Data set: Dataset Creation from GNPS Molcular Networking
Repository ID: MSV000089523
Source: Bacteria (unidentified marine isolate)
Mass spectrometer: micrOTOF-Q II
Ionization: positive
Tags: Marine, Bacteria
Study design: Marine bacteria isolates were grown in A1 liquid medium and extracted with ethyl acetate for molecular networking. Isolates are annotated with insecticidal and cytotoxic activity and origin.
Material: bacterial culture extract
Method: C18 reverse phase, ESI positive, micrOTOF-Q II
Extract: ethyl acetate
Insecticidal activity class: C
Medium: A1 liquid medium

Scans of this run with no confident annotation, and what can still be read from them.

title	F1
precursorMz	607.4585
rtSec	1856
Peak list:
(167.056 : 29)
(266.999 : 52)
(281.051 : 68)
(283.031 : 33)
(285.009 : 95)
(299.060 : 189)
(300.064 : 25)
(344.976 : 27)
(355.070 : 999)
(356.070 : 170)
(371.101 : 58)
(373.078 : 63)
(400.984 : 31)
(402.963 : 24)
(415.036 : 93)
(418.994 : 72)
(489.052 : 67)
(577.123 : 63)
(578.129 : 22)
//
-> Reads as siloxane background ion.

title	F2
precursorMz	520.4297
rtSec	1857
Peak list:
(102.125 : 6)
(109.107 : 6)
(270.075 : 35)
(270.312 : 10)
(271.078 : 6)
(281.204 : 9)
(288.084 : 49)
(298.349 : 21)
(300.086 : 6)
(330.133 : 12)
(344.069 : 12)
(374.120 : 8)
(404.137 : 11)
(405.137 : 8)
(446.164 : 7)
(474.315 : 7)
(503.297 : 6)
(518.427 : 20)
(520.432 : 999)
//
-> Ion formula probably C30H59NNaO4+. Another ion of the same compound would help confirm this.

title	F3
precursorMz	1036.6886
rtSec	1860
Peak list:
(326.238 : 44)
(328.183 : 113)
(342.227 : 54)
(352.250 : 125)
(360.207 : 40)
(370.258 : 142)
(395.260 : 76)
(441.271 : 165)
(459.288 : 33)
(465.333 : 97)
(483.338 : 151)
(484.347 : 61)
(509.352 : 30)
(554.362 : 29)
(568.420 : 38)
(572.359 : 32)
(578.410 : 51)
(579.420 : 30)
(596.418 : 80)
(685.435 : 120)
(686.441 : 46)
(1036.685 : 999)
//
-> [M+H]+ of C53H93N7O13; a weak lead is Pumilacidin B, CC(C)CCCCCCCCCC1CC(=O)NC(CCC(=O)O)C(=O)NC(CC(C)C)C(=O)NC(CC(C)C)C(=O)NC(CC(C)C)C(=O)NC(CC(=O)O)C(=O)NC(CC(C)C)C(=O)NC(C(C)C)C(=O)O1 or something close to it.

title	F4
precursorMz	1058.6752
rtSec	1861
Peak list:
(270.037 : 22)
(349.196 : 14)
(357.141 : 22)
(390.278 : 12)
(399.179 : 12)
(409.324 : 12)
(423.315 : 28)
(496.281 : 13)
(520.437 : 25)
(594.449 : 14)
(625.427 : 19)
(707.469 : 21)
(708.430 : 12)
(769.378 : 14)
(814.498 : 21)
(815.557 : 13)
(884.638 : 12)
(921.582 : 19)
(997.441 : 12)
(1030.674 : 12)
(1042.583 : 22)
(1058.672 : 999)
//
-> [M+Na]+ of C53H93N7O13; probably Surfactin C, CC(C)CCCCCCCCCC1CC(O)=NC(CCC(=O)O)C(O)=NC(CC(C)C)C(O)=NC(CC(C)C)C(O)=NC(C(C)C)C(O)=NC(CC(=O)O)C(O)=NC(CC(C)C)C(O)=NC(CC(C)C)C(=O)O1 or a near isomer.
Fragment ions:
- 1030.674: C52H93N7NaO12+
- 1058.672: C53H93N7NaO13+ (precursor)
Structure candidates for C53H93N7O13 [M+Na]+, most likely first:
- Surfactin C, CC(C)CCCCCCCCCC1CC(O)=NC(CCC(=O)O)C(O)=NC(CC(C)C)C(O)=NC(CC(C)C)C(O)=NC(C(C)C)C(O)=NC(CC(=O)O)C(O)=NC(CC(C)C)C(O)=NC(CC(C)C)C(=O)O1 (34%)
- other (66%)

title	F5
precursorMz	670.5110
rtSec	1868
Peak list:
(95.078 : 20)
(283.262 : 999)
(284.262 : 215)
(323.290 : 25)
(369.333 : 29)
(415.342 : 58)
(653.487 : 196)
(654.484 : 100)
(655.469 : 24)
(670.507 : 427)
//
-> [M+NH4]+ of C34H68O11; a weak lead is CCCCCCCCCCCCCCCC(=O)OCCOCCOCCOCCOCCOCCOCCOCCOCCO or something close to it. Class: Fatty Acyls.
Fragment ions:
- 283.262: C18H35O2+
- 653.487: C34H69O11+
- 670.507: C34H72NO11+ (precursor)
Structure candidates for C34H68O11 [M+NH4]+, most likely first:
- CCCCCCCCCCCCCCCC(=O)OCCOCCOCCOCCOCCOCCOCCOCCOCCO (67%)
- other (33%)

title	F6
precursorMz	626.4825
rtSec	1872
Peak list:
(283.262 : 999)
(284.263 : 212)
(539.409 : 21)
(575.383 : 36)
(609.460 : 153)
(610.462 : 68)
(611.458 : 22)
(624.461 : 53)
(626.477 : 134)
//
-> [M+NH4]+ of C32H64O10; probably CCCCCCCCCCCCCCCC(=O)OCCOCCOCCOCCOCCOCCOCCOCCO or a near isomer.
Fragment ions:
- 283.262: C18H35O2+
- 609.460: C32H65O10+
- 626.477: C32H68NO10+ (precursor)
Structure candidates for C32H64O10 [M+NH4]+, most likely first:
- CCCCCCCCCCCCCCCC(=O)OCCOCCOCCOCCOCCOCCOCCOCCO (73%)
- other (27%)

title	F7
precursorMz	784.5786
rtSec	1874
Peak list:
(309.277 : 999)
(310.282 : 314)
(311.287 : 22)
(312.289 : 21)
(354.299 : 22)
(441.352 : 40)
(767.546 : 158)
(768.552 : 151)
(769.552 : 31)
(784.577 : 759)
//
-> Ion C40H82NO13+, likely [M+NH4]+ of C40H78O13; structure open.
Fragment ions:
- 309.277: C20H37O2+
- 767.546: C40H79O13+
- 784.577: C40H82NO13+ (precursor)
Structure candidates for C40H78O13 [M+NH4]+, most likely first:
- CCCCCCCCC=CCCCCCCCC(=O)OCCOCCOCCOCCOCCOCCOCCOCCOCCOCCOCCO (in silico) (20%)
- other (80%)

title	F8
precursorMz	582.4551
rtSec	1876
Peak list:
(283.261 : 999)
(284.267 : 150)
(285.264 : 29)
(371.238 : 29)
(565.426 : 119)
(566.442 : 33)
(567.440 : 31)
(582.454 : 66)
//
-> [M+NH4]+ of C30H60O9; probably CCCCCCCCCCCCCCCC(=O)OCCOCCOCCOCCOCCOCCOCCO or a near isomer. Class: Fatty Acyls.
Fragment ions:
- 283.261: C18H35O2+
- 565.426: C30H61O9+
- 582.454: C30H64NO9+ (precursor)
Structure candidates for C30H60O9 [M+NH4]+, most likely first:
- CCCCCCCCCCCCCCCC(=O)OCCOCCOCCOCCOCCOCCOCCO (74%)
- other (26%)
